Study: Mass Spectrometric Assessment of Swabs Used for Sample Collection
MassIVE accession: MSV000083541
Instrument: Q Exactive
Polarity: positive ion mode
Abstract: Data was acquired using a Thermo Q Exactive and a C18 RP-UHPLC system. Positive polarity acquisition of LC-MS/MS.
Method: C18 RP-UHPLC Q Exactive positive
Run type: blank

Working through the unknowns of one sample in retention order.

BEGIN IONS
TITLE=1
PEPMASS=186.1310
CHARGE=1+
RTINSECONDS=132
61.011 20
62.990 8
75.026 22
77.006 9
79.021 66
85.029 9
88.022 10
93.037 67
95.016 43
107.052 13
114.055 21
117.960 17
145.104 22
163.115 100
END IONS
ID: Not annotated.

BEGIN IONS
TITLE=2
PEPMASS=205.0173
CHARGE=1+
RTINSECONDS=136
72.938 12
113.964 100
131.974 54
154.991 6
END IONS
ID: Reads as inorganic or metal-containing ion. Estimated probability 0.80.

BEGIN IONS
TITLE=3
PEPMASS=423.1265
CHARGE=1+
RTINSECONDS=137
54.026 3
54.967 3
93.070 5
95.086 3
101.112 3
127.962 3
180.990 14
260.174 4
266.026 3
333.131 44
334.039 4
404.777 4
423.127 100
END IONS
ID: Tentative composition C18H24NaO10+. Estimated probability 0.86.
Assigned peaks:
- 423.127 = C18H24NaO10+ precursor
- 333.131 = C16H22NaO6+ (C2H2O4 lost)
- 95.086 = C7H11+
- 93.070 = C7H9+
